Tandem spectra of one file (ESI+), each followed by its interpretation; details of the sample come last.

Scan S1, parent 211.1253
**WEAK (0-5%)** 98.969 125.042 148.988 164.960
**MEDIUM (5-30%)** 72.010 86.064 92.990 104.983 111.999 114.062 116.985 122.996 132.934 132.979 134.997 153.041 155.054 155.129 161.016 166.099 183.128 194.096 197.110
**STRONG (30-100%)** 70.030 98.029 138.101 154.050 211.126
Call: No annotation. RT 6 s.

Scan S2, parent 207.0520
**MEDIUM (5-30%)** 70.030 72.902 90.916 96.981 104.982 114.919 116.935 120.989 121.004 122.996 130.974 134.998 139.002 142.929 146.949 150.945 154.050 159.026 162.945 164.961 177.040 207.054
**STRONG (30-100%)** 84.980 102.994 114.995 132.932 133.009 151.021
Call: Low-mass fragments fit 154.050 C7H8NO3+. RT 16 s.

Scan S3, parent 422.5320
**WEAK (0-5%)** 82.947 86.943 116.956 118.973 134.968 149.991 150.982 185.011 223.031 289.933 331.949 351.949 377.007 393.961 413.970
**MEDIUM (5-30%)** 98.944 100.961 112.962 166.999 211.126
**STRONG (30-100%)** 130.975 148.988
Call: Reads as inorganic or metal-containing ion. RT 19 s.

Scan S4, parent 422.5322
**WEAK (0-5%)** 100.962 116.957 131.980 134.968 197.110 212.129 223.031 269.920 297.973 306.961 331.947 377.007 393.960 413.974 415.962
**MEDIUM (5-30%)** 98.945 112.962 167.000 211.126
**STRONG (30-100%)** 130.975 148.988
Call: Reads as inorganic or metal-containing ion. RT 60 s.

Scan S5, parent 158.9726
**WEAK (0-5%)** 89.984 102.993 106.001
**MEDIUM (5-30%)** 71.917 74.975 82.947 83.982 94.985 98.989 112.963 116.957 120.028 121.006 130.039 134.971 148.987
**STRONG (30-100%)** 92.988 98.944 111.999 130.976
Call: Reads as inorganic or metal-containing ion. RT 72 s.

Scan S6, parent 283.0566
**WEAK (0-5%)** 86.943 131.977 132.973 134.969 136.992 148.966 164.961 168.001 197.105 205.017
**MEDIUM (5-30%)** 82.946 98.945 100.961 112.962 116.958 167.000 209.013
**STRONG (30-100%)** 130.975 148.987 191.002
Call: Reads as inorganic or metal-containing ion. RT 72 s.

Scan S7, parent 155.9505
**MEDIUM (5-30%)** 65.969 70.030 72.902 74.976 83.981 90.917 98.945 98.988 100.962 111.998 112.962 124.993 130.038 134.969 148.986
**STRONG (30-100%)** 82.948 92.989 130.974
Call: Reads as inorganic or metal-containing ion. RT 73 s.

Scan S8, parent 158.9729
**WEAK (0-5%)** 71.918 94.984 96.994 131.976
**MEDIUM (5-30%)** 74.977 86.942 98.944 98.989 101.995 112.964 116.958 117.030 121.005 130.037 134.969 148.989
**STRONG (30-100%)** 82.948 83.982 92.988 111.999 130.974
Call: Reads as inorganic or metal-containing ion. RT 94 s.

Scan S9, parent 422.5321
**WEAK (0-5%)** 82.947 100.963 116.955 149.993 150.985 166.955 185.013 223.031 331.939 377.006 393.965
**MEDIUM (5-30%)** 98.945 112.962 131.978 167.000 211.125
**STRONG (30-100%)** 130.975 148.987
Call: Reads as inorganic or metal-containing ion. RT 97 s.

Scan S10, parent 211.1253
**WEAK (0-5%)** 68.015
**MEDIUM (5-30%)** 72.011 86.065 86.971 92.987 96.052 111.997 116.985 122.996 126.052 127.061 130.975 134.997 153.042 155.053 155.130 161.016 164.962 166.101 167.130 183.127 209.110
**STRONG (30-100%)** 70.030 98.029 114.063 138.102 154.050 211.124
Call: Unknown. RT 117 s.

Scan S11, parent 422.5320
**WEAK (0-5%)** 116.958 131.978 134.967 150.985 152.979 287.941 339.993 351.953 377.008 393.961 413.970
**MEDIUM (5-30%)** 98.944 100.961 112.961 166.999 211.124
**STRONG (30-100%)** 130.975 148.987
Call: Reads as inorganic or metal-containing ion. RT 128 s.

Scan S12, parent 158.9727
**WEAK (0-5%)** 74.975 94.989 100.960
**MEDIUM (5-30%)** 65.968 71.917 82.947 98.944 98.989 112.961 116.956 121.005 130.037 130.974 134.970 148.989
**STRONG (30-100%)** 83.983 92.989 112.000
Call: Reads as inorganic or metal-containing ion. RT 130 s.

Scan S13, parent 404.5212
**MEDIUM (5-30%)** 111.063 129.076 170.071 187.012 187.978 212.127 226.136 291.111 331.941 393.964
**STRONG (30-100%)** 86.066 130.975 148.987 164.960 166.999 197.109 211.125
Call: Reads as inorganic or metal-containing ion. A better scan would help confirm this. RT 158 s.

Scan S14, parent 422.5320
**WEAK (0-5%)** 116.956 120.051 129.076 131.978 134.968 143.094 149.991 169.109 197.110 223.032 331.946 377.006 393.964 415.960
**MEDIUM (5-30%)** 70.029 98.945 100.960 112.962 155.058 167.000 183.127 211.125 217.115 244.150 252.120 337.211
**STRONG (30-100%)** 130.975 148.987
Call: Reads as inorganic or metal-containing ion. RT 169 s.

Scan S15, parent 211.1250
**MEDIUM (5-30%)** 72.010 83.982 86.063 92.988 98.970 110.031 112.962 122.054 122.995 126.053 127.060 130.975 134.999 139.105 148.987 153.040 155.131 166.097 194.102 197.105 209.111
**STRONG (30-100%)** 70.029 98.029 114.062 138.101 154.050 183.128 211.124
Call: Not annotated. RT 190 s.

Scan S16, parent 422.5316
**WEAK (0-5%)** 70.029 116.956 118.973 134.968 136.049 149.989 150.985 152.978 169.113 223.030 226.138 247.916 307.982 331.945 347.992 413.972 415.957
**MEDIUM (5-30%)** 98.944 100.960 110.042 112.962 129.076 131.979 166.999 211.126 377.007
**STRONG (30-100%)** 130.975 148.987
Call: Reads as inorganic or metal-containing ion. RT 208 s.

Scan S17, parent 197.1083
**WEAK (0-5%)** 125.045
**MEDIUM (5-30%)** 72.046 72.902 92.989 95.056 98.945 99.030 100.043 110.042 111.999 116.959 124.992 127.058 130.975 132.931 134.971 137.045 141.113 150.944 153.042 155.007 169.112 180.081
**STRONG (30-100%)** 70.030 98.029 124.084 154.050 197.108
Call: Precursor loses CO to 169.112. RT 209 s.

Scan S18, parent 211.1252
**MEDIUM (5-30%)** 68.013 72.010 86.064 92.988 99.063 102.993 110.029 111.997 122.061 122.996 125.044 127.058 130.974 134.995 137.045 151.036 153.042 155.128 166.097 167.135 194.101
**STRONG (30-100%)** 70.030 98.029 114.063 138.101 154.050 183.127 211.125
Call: No annotation. RT 228 s.

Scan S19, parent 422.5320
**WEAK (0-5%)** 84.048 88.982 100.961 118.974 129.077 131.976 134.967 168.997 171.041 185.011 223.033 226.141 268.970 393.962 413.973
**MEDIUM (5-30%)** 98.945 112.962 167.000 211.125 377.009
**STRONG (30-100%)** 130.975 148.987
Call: Reads as inorganic or metal-containing ion. RT 244 s.

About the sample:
MS platform: impact HD
Preparation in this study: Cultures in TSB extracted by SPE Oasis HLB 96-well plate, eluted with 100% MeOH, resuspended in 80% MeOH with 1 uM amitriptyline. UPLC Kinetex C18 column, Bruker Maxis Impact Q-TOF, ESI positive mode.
Run details: run type: pooled QC
Study: Human Skin Microbiome Isolates
Tags: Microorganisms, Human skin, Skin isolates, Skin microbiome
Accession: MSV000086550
